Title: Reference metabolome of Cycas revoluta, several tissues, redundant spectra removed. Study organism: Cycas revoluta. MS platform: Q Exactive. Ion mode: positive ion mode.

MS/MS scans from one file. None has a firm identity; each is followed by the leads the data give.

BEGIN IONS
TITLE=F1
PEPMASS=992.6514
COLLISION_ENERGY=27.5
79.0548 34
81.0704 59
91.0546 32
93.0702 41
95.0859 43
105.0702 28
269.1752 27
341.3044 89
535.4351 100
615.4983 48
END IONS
Small ions: 105.0702 C8H9+, 95.0859 C7H11+, 93.0702 C7H9+, 91.0546 C7H7+, 81.0704 C6H9+, 79.0548 C6H7+. Possible markers: 91.0546 (benzyl or tropylium). No confident formula. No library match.

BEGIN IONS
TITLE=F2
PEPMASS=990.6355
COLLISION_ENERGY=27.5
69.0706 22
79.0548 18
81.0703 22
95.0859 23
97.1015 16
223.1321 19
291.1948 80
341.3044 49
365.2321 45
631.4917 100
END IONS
Small ions: 97.1015 C7H13+, 95.0859 C7H11+, 81.0703 C6H9+, 79.0548 C6H7+, 69.0706 C5H9+. No confident formula. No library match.

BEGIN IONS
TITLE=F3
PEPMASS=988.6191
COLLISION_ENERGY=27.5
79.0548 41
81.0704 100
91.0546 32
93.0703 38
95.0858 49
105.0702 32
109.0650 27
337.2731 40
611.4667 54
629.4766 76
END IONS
Tentative composition C51H90NO17+. Confidence 0.58.
Peak formulas, by exact mass: 79.0548 = C6H7+ | 81.0704 = C6H9+ | 91.0546 = C7H7+ | 93.0703 = C7H9+ | 95.0858 = C7H11+ | 105.0702 = C8H9+ | 109.0650 = C7H9O+ | 337.2731 = C21H37O3+ | 611.4667 = C39H63O5+ | 629.4766 = C39H65O6+

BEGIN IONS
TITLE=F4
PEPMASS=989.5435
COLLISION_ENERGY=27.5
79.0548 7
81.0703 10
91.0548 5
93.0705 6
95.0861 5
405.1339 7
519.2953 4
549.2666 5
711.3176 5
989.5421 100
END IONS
Tentative composition C51H82NaO17+. Confidence 0.62.
Peak formulas, by exact mass: 79.0548 = C6H7+ | 81.0703 = C6H9+ | 91.0548 = C7H7+ | 93.0705 = C7H9+ | 95.0861 = C7H11+ | 405.1339 = C24H21O6+ | 549.2666 = C27H42NaO10+ | 711.3176 = C33H52NaO15+ | 989.5421 = C51H82NaO17+ precursor

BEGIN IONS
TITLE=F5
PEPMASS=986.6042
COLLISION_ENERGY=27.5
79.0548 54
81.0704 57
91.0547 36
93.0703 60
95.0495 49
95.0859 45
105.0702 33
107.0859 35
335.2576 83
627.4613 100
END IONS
Small ions: 107.0859 C8H11+, 105.0702 C8H9+, 95.0859 C7H11+, 95.0495 C6H7O+, 93.0703 C7H9+, 91.0547 C7H7+, 81.0704 C6H9+, 79.0548 C6H7+. Possible markers: 91.0547 (benzyl or tropylium). No confident formula. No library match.

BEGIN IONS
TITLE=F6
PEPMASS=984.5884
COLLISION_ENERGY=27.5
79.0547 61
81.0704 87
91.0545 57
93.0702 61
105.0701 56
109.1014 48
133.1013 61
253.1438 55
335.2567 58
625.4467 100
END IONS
Small ions: 133.1013 C10H13+, 109.1014 C8H13+, 105.0701 C8H9+, 93.0702 C7H9+, 91.0545 C7H7+, 81.0704 C6H9+, 79.0547 C6H7+. Possible markers: 91.0545 (benzyl or tropylium). No confident formula. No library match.

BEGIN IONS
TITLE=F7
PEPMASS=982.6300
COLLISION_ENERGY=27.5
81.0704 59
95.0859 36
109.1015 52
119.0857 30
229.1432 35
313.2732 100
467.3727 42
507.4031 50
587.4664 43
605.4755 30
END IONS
Small ions: 119.0857 C9H11+, 109.1015 C8H13+, 95.0859 C7H11+, 81.0704 C6H9+. No confident formula. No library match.

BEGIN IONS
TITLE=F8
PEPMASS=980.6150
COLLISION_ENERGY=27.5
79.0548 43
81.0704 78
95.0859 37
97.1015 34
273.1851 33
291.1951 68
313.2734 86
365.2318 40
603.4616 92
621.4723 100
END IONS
Small ions: 97.1015 C7H13+, 95.0859 C7H11+, 81.0704 C6H9+, 79.0548 C6H7+. No confident formula. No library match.

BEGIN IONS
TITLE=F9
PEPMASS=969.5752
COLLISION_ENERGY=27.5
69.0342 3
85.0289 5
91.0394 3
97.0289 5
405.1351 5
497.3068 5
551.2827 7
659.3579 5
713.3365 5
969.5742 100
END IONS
Likely formula C49H86O17 ([M+Na]+, ion C49H86NaO17+). Confidence 0.77.
Peak formulas, by exact mass: 69.0342 = C4H5O+ | 85.0289 = C4H5O2+ | 91.0394 = C3H7O3+ | 97.0289 = C5H5O2+ | 405.1351 = C24H21O6+ | 497.3068 = C34H41O3+ | 551.2827 = C27H44NaO10+ | 713.3365 = C33H54NaO15+ | 969.5742 = C49H86NaO17+ precursor

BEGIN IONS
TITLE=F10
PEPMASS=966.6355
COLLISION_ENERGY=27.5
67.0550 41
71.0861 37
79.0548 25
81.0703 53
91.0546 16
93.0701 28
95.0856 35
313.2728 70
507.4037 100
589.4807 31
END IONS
Small ions: 95.0856 C7H11+, 93.0701 C7H9+, 91.0546 C7H7+, 81.0703 C6H9+, 79.0548 C6H7+, 71.0861 C5H11+. Possible markers: 91.0546 (benzyl or tropylium). No confident formula. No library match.

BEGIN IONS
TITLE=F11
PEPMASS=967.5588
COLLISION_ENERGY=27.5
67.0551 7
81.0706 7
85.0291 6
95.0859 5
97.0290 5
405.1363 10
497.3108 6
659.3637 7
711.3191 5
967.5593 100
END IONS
Small ions: 97.0290 C5H5O2+, 95.0859 C7H11+, 85.0291 C4H5O2+, 81.0706 C6H9+. No confident formula. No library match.

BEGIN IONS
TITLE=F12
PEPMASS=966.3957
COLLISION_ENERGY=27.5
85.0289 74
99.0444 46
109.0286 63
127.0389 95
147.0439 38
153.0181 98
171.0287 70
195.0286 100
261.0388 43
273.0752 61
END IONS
Small ions: 127.0389 C6H7O3+, 109.0286 C6H5O2+, 99.0444 C5H7O2+, 85.0289 C4H5O2+. No confident formula. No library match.

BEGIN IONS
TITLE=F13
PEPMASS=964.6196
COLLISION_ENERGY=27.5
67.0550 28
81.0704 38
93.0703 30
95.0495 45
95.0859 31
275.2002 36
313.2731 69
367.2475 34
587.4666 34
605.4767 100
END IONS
Small ions: 95.0859 C7H11+, 95.0495 C6H7O+, 93.0703 C7H9+, 81.0704 C6H9+. No confident formula. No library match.

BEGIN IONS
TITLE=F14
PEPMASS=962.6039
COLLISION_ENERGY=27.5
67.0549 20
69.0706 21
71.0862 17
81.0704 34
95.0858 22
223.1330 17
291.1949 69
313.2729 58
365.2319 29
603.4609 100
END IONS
Tentative composition C49H88NO17+. Confidence 0.56.
Peak formulas, by exact mass: 67.0549 = C5H7+ | 69.0706 = C5H9+ | 71.0862 = C5H11+ | 81.0704 = C6H9+ | 95.0858 = C7H11+ | 223.1330 = C13H19O3+ | 291.1949 = C18H27O3+ | 313.2729 = C19H37O3+ | 365.2319 = C21H33O5+ | 603.4609 = C37H63O6+

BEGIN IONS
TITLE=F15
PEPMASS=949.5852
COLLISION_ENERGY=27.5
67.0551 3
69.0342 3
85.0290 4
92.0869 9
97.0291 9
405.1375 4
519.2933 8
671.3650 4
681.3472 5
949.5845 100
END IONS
Small ions: 97.0291 C5H5O2+, 85.0290 C4H5O2+, 69.0342 C4H5O+. No confident formula. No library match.

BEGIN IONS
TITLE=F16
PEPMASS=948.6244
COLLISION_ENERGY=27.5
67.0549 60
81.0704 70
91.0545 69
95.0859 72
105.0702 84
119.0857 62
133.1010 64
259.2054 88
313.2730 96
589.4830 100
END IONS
Small ions: 133.1010 C10H13+, 119.0857 C9H11+, 105.0702 C8H9+, 95.0859 C7H11+, 91.0545 C7H7+, 81.0704 C6H9+, 67.0549 C5H7+. Possible markers: 91.0545 (benzyl or tropylium). No confident formula. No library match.

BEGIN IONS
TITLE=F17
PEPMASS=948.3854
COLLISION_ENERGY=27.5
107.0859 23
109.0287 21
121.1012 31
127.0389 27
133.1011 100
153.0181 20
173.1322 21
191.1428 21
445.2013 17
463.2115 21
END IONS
Likely formula C46H58O20 ([M+NH4]+, ion C46H62NO20+). Confidence 0.81.
Peak formulas, by exact mass: 107.0859 = C8H11+ | 109.0287 = C6H5O2+ | 121.1012 = C9H13+ | 127.0389 = C6H7O3+ | 133.1011 = C10H13+ | 153.0181 = C7H5O4+ | 173.1322 = C13H17+ | 191.1428 = C13H19O+ | 445.2013 = C28H29O5+ | 463.2115 = C28H31O6+

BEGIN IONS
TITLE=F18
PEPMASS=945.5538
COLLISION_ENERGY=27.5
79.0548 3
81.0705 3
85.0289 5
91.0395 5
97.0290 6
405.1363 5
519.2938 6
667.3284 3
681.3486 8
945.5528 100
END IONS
Small ions: 97.0290 C5H5O2+, 91.0395 C3H7O3+, 85.0289 C4H5O2+, 81.0705 C6H9+, 79.0548 C6H7+. No confident formula. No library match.

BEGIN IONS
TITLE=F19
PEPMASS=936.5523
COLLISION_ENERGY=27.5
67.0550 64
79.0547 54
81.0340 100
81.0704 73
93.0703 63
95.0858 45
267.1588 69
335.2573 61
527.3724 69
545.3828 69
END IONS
Small ions: 95.0858 C7H11+, 93.0703 C7H9+, 81.0704 C6H9+, 81.0340 C5H5O+, 79.0547 C6H7+. No confident formula. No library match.

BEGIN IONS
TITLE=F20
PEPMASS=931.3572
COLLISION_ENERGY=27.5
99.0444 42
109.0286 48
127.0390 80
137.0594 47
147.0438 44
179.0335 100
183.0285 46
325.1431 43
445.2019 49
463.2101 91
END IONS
Small ions: 127.0390 C6H7O3+, 109.0286 C6H5O2+, 99.0444 C5H7O2+. No confident formula. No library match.

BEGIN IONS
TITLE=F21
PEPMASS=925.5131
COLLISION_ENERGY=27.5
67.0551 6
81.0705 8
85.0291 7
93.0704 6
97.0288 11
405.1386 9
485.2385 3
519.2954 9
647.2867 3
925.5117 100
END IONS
Tentative composition C46H78NaO17+. Confidence 0.56.
Peak formulas, by exact mass: 67.0551 = C5H7+ | 81.0705 = C6H9+ | 85.0291 = C4H5O2+ | 93.0704 = C7H9+ | 97.0288 = C5H5O2+ | 485.2385 = C24H37O10+ | 647.2867 = C28H48NaO15+ | 925.5117 = C46H78NaO17+ precursor

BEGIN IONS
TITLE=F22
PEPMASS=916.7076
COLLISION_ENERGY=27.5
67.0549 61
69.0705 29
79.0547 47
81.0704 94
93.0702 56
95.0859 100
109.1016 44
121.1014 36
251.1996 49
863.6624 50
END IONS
Tentative composition C51H98NO12+. Confidence 0.60.
Peak formulas, by exact mass: 67.0549 = C5H7+ | 69.0705 = C5H9+ | 79.0547 = C6H7+ | 81.0704 = C6H9+ | 93.0702 = C7H9+ | 95.0859 = C7H11+ | 109.1016 = C8H13+ | 121.1014 = C9H13+ | 863.6624 = C51H91O10+ (loss of 2 H2O + NH3)

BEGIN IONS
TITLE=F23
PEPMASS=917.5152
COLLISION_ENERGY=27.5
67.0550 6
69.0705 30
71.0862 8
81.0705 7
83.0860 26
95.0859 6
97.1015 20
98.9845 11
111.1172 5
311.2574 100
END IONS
Small ions: 111.1172 C8H15+, 97.1015 C7H13+, 95.0859 C7H11+, 83.0860 C6H11+, 81.0705 C6H9+, 71.0862 C5H11+, 69.0705 C5H9+. No confident formula. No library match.

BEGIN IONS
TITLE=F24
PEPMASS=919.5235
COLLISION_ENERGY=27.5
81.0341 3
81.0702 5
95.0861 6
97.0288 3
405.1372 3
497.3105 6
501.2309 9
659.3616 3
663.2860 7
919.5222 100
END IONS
Likely formula C44H80O18 ([M+Na]+, ion C44H80NaO18+). Class: Saccharolipids. Confidence 0.89.
Peak formulas, by exact mass: 81.0341 = C5H5O+ | 81.0702 = C6H9+ | 95.0861 = C7H11+ | 97.0288 = C5H5O2+ | 405.1372 = C15H26NaO11+ | 501.2309 = C22H38NaO11+ | 663.2860 = C28H48NaO16+ | 919.5222 = C44H80NaO18+ precursor

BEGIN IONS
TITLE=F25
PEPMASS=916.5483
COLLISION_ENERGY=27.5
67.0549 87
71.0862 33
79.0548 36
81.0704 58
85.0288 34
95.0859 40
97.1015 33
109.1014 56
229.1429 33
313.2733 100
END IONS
Small ions: 109.1014 C8H13+, 97.1015 C7H13+, 95.0859 C7H11+, 85.0288 C4H5O2+, 81.0704 C6H9+, 79.0548 C6H7+, 71.0862 C5H11+, 67.0549 C5H7+. No confident formula. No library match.

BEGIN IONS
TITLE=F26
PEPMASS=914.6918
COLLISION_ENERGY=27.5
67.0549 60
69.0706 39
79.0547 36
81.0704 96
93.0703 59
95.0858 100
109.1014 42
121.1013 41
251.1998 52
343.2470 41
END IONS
Tentative composition C51H96NO12+.
Peak formulas, by exact mass: 67.0549 = C5H7+ | 69.0706 = C5H9+ | 79.0547 = C6H7+ | 81.0704 = C6H9+ | 93.0703 = C7H9+ | 95.0858 = C7H11+ | 109.1014 = C8H13+ | 121.1013 = C9H13+ | 251.1998 = C16H27O2+ | 343.2470 = C19H35O5+

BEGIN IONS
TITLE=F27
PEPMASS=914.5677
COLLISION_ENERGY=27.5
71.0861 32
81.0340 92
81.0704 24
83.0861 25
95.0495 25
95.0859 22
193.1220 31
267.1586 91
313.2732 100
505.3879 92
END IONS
Small ions: 95.0859 C7H11+, 95.0495 C6H7O+, 83.0861 C6H11+, 81.0704 C6H9+, 81.0340 C5H5O+, 71.0861 C5H11+. No confident formula. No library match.

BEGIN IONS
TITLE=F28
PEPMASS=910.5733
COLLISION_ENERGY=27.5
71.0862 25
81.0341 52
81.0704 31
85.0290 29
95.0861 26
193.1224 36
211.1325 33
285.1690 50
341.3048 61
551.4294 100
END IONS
Likely formula C45H80O17 ([M+NH4]+, ion C45H84NO17+). Confidence 0.81.
Peak formulas, by exact mass: 71.0862 = C5H11+ | 81.0341 = C5H5O+ | 81.0704 = C6H9+ | 85.0290 = C4H5O2+ | 95.0861 = C7H11+ | 193.1224 = C12H17O2+ | 211.1325 = C12H19O3+ | 285.1690 = C15H25O5+ | 341.3048 = C21H41O3+ | 551.4294 = C33H59O6+

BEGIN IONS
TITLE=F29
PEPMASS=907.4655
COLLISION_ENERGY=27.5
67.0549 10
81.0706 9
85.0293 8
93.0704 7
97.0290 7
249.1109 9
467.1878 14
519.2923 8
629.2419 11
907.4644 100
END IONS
Likely formula C45H72O17 ([M+Na]+, ion C45H72NaO17+). Confidence 0.82.
Peak formulas, by exact mass: 67.0549 = C5H7+ | 81.0706 = C6H9+ | 85.0293 = C4H5O2+ | 93.0704 = C7H9+ | 97.0290 = C5H5O2+ | 249.1109 = C12H18NaO4+ | 467.1878 = C21H32NaO10+ | 519.2923 = C27H44NaO8+ | 907.4644 = C45H72NaO17+ precursor

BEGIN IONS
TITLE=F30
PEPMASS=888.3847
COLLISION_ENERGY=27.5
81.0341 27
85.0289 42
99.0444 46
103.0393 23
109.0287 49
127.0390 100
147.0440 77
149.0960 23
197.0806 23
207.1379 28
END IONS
Small ions: 149.0960 C10H13O+, 127.0390 C6H7O3+, 109.0287 C6H5O2+, 103.0393 C4H7O3+, 99.0444 C5H7O2+, 85.0289 C4H5O2+, 81.0341 C5H5O+. No confident formula. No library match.

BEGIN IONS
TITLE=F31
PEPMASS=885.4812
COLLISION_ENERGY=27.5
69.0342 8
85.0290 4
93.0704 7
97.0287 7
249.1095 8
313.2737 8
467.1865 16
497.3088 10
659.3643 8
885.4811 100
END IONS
Likely formula C43H74O17 ([M+Na]+, ion C43H74NaO17+). Confidence 0.77.
Peak formulas, by exact mass: 69.0342 = C4H5O+ | 85.0290 = C4H5O2+ | 93.0704 = C7H9+ | 97.0287 = C5H5O2+ | 249.1095 = C12H18NaO4+ | 313.2737 = C19H37O3+ | 467.1865 = C30H27O5+ | 497.3088 = C25H46NaO8+ | 885.4811 = C43H74NaO17+ precursor

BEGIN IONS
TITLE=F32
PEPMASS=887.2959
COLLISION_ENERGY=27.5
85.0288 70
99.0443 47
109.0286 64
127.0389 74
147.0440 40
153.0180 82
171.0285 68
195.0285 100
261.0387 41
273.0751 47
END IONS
Small ions: 127.0389 C6H7O3+, 109.0286 C6H5O2+, 99.0443 C5H7O2+, 85.0288 C4H5O2+. No confident formula. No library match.

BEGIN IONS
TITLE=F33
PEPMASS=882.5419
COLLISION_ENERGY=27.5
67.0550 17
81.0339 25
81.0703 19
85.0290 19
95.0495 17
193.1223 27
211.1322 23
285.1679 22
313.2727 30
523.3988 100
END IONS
Likely formula C43H76O17 ([M+NH4]+, ion C43H80NO17+). Confidence 0.81.
Peak formulas, by exact mass: 67.0550 = C5H7+ | 81.0339 = C5H5O+ | 81.0703 = C6H9+ | 85.0290 = C4H5O2+ | 95.0495 = C6H7O+ | 193.1223 = C12H17O2+ | 211.1322 = C12H19O3+ | 313.2727 = C19H37O3+ | 523.3988 = C31H55O6+

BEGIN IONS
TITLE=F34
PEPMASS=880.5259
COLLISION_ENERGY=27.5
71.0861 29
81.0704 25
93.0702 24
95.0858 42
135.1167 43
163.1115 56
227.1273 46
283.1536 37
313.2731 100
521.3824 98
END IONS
Likely formula C43H74O17 ([M+NH4]+, ion C43H78NO17+). Confidence 0.75.
Peak formulas, by exact mass: 71.0861 = C5H11+ | 81.0704 = C6H9+ | 93.0702 = C7H9+ | 95.0858 = C7H11+ | 135.1167 = C10H15+ | 163.1115 = C11H15O+ | 227.1273 = C12H19O4+ | 283.1536 = C15H23O5+ | 313.2731 = C19H37O3+ | 521.3824 = C31H53O6+
